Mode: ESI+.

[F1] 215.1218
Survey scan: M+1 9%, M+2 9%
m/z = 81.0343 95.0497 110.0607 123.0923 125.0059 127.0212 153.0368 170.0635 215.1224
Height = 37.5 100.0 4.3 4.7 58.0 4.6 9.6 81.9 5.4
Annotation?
[M+H]+ of C10H18N2OS, probably CN(C)Cc1ccc(CSCCN)o1. Estimated probability 0.73. Observed at 9.1 min.
Possible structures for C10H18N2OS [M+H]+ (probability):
  CN(C)Cc1ccc(CSCCN)o1 (73%)
  CCNSCc1ccc(CN(C)C)o1 (4%)
  none of these (23%)
Peak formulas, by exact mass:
  m/z 215.1224 C10H19N2OS+ precursor
  m/z 170.0635 C8H12NOS+ loss of C2H7N
  m/z 127.0212 C6H7OS+ loss of C4H12N2
  m/z 123.0923 C7H11N2+ loss of C3H8OS
  m/z 110.0607 C6H8NO+ loss of C4H11NS
  m/z 95.0497 C6H7O+ loss of C4H12N2S
  m/z 81.0343 C5H5O+ loss of C5H14N2S

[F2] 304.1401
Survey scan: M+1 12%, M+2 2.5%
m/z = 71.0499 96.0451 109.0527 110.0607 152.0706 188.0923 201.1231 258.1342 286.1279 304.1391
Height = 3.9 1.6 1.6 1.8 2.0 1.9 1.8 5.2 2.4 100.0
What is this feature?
Precursor loses CH2O2 to 258.1342. Tentative formulas, best first: C13H22NO7+, score 0.68. Top candidate: [M+H]+ of C13H21NO7. Assuming C13H22NO7+: fragments: 286.1279 C13H20NO6+, 258.1342 C12H20NO5+, 188.0923 C8H14NO4+, 152.0706 C8H10NO2+, 110.0607 C6H8NO+, 96.0451 C5H6NO+, 71.0499 C4H7O+. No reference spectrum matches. Observed at 9.1 min.

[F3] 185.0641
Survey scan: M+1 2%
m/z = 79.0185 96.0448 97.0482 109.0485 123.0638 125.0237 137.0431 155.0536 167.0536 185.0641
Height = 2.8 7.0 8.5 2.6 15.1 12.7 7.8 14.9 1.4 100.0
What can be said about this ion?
Precursor loses CH2O to 155.0536. Fragments with one fitting formula: 79.0185 C5H3O+. No confident formula. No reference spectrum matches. Observed at 9.1 min.

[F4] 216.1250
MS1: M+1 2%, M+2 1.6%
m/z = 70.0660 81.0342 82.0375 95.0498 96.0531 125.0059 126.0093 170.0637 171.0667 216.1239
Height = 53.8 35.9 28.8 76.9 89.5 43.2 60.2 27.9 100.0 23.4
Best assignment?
Precursor loses C2H7N to 171.0667, C6H10O4 to 70.0660. Fragments with one fitting formula: 95.0498 C6H7O+, 81.0342 C5H5O+, 70.0660 C4H8N+. Often a marker: 70.0660 (proline immonium); isomers are possible. No confident formula. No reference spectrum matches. Observed at 9.3 min.

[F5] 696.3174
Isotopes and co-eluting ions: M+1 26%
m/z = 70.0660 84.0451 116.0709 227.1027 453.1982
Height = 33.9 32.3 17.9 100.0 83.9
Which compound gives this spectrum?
Fragments with one fitting formula: 116.0709 C5H10NO2+, 84.0451 C4H6NO+, 70.0660 C4H8N+. Often a marker: 84.0451 (glutamate or glutamine fragment), 70.0660 (proline immonium); isomers are possible. No confident formula. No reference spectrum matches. Observed at 7.8 min.

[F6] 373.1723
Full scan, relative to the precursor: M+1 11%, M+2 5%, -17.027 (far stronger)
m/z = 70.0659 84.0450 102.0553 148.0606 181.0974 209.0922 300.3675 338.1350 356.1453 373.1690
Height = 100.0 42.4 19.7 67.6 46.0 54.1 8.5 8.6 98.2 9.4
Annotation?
C15H25N4O7+; most likely C15H24N4O7 as [M+H]+. No structure assigned. Estimated probability 0.73. Observed at 10.3 min.
Peak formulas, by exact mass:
  m/z 373.1690 C15H25N4O7+ precursor
  m/z 356.1453 C15H22N3O7+ loss of NH3
  m/z 338.1350 C15H20N3O6+ loss of H2O + NH3
  m/z 209.0922 C10H13N2O3+ loss of C5H12N2O4
  m/z 181.0974 C9H13N2O2+ loss of C6H12N2O5
  m/z 148.0606 C5H10NO4+
  m/z 102.0553 C4H8NO2+
  m/z 84.0450 C4H6NO+
  m/z 70.0659 C4H8N+

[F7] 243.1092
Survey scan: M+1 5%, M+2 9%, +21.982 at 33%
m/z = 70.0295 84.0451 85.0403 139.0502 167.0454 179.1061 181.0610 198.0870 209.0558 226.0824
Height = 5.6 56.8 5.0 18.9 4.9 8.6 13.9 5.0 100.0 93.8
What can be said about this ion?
Composition C9H15N4O4+; not identified further. Estimated probability 0.95. Observed at 8.6 min.
Peak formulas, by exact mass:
  m/z 226.0824 C9H12N3O4+ loss of NH3
  m/z 198.0870 C8H12N3O3+ loss of CH3NO
  m/z 181.0610 C8H9N2O3+ loss of CH6N2O
  m/z 167.0454 C7H7N2O3+ loss of C2H8N2O
  m/z 139.0502 C6H7N2O2+ loss of C3H8N2O2
  m/z 85.0403 C3H5N2O+ loss of C6H10N2O3
  m/z 84.0451 C4H6NO+ loss of C5H9N3O3
  m/z 70.0295 C3H4NO+ loss of C6H11N3O3

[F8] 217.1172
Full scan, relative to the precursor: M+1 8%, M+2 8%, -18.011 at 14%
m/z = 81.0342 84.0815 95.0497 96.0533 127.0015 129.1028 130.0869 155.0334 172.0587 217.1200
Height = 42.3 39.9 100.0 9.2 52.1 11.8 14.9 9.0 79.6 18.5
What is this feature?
Precursor loses C2H7N to 172.0587. Fragments with one fitting formula: 130.0869 C6H12NO2+, 129.1028 C6H13N2O+, 95.0497 C6H7O+, 84.0815 C5H10N+, 81.0342 C5H5O+. Often a marker: 84.0815 (lysine or pipecolate immonium); isomers are possible. No confident formula. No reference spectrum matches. Observed at 9.5 min.

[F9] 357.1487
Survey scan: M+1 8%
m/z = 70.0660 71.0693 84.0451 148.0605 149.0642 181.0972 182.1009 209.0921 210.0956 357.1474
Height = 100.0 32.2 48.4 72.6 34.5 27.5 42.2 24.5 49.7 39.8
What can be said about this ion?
C15H22N3O7+; most likely C15H21N3O7 as [M+H]+. No structure assigned. What was isolated is the M+1 isotope of that ion. Estimated probability 0.78. Observed at 10.4 min.

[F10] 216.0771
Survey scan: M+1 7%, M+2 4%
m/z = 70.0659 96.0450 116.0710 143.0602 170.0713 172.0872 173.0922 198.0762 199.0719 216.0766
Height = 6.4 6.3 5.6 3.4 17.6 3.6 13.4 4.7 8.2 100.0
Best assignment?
Ion formula probably C11H10N3O2+. Observed at 8.9 min.

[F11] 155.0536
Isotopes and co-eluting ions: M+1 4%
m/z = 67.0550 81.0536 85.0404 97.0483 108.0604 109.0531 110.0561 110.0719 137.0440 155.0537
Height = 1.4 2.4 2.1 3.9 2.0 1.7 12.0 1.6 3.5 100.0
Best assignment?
Precursor loses H2O to 137.0440, C2H2O3 to 81.0536. Fragments with one fitting formula: 85.0404 C3H5N2O+, 67.0550 C5H7+. No confident formula. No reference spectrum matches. Observed at 8.5 min.

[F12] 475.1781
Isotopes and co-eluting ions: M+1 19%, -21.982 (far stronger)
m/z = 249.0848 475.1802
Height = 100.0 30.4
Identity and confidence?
[2M+Na]+ of C10H14N2O4; a weak lead is PyroGlu-Pro, O=C1CCC(C(=O)N2CCCC2C(=O)O)N1 or something close to it. Another ion of the same compound would help confirm this. Estimated probability 0.50. Observed at 7.8 min.
Peak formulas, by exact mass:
  m/z 475.1802 C20H28N4NaO8+ precursor
  m/z 249.0848 C10H14N2NaO4+

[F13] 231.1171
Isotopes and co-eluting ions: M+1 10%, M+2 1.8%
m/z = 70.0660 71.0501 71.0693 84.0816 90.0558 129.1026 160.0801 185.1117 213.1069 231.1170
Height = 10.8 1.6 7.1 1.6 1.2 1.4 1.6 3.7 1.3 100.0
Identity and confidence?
Composition C9H16N3O4+; not identified further. What was isolated is the M+1 isotope of that ion. Estimated probability 0.97. Observed at 8.3 min.

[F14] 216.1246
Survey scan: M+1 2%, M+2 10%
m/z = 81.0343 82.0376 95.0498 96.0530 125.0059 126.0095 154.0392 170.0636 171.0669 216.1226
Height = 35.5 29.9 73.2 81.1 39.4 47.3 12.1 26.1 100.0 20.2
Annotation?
Precursor loses C2H7N to 171.0669. Fragments with one fitting formula: 171.0669 C9H7N4+, 95.0498 C6H7O+, 81.0343 C5H5O+. No confident formula. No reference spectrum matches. Observed at 9.8 min.

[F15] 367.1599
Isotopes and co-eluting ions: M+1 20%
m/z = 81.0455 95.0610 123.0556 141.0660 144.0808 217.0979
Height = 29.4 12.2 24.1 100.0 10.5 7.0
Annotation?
Ion formula probably C14H24N4NaO6+. Another ion of the same compound would help confirm this. Estimated probability 0.60. Observed at 7.9 min.
Peak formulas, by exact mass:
  m/z 217.0979 C12H13N2O2+ loss of C2H11N2NaO4
  m/z 144.0808 C10H10N+
  m/z 141.0660 C6H9N2O2+
  m/z 123.0556 C6H7N2O+
  m/z 95.0610 C5H7N2+
  m/z 81.0455 C4H5N2+

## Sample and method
Organism or sample type: Homo sapiens
Instrument: Thermo Q Exactive HF hybrid Orbitrap
This injection: clinical group: not peanut allergic (tolerant); material: feces; time: infancy; chromatography: HILIC; SeQuant ZIC-pHILIC (150 x 2.1 mm,5um); allergic infant: Tolerant infant
Title: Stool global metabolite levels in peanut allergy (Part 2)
